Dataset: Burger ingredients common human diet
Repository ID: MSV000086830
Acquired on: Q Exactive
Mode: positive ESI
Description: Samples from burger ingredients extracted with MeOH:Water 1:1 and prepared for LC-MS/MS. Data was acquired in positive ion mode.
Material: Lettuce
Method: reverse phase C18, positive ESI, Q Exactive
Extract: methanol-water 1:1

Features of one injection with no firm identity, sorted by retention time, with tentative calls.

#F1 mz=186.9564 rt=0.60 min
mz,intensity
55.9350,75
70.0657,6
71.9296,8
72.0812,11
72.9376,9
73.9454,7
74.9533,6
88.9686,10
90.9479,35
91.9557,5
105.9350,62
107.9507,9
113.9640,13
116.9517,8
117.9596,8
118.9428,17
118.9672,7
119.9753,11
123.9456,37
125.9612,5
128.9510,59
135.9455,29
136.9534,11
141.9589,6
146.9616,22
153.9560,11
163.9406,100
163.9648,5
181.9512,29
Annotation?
Reads as inorganic or metal-containing ion.

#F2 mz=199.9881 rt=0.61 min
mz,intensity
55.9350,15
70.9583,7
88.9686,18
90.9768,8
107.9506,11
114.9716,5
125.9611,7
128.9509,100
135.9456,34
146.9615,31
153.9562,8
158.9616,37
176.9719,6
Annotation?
Reads as inorganic or metal-containing ion.

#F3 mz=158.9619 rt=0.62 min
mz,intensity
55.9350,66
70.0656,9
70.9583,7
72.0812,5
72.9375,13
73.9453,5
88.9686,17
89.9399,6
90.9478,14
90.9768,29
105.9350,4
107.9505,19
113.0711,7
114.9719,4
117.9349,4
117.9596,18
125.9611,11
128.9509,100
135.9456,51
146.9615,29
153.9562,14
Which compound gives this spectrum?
Reads as inorganic or metal-containing ion.

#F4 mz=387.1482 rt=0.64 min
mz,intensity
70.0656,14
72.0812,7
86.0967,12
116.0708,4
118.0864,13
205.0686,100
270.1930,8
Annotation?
Fragments with one fitting formula: 118.0864 C5H12NO2+, 86.0967 C5H12N+, 72.0812 C4H10N+, 70.0656 C4H8N+. Formula candidates: C19H23N4O3S+ (score 0.08, explains 90%).

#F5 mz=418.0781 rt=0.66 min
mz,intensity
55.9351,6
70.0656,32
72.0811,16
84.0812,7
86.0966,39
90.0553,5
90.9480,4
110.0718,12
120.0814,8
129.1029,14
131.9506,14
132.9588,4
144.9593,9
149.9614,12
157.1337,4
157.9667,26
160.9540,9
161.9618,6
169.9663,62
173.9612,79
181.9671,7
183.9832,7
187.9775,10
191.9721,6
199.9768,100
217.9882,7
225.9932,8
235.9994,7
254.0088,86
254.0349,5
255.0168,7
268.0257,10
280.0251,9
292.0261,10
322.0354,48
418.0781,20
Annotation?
Reads as inorganic or metal-containing ion.

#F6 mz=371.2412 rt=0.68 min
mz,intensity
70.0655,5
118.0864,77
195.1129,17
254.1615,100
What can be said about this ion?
Fragments with one fitting formula: 118.0864 C5H12NO2+, 70.0655 C4H8N+.

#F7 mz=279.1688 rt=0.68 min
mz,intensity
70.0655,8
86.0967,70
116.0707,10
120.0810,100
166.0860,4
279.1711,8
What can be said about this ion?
Fragments with one fitting formula: 120.0810 C8H10N+, 116.0707 C5H10NO2+, 86.0967 C5H12N+, 70.0655 C4H8N+. Possible markers: 120.0810 (phenylalanine immonium), 86.0967 (leucine or isoleucine immonium).

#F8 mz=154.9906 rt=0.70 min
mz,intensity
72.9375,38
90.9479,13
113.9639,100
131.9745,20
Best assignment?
Reads as inorganic or metal-containing ion.

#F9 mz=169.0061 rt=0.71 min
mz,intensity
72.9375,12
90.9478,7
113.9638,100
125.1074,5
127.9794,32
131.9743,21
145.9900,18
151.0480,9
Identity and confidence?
Probably not a sample metabolite as such: iron adduct ion, FeC5H9N2O+.

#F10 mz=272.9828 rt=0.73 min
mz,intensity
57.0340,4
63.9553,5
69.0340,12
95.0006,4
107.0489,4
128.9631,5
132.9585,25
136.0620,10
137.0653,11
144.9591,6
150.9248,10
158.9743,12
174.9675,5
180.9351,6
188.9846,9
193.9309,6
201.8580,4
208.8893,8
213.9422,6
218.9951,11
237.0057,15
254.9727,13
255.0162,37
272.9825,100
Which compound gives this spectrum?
Precursor loses H2O to 254.9727, HCl to 237.0057. Fragments with one fitting formula: 69.0340 C4H5O+, 57.0340 C3H5O+.

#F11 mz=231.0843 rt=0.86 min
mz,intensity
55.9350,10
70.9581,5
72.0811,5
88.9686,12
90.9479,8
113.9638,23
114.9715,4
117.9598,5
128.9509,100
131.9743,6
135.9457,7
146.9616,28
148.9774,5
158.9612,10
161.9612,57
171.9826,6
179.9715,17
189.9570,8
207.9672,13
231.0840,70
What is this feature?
Reads as inorganic or metal-containing ion.

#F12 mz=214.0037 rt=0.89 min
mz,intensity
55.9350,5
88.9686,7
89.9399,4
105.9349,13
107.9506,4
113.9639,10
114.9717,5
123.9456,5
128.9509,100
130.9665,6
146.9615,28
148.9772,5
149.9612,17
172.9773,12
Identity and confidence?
Reads as inorganic or metal-containing ion.

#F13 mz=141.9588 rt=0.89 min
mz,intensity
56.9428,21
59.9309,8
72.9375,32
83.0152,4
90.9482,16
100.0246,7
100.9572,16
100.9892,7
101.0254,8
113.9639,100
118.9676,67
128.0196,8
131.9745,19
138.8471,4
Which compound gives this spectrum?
Reads as inorganic or metal-containing ion.

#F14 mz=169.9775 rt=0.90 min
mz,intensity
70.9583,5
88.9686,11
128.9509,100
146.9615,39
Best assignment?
Reads as inorganic or metal-containing ion.

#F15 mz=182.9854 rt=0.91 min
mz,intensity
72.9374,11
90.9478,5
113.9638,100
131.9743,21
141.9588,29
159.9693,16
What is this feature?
Reads as inorganic or metal-containing ion.

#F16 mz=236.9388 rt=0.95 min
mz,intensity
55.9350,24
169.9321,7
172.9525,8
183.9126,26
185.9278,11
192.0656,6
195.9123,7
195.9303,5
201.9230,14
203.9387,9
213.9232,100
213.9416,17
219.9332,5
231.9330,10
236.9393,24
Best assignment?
Reads as inorganic or metal-containing ion.
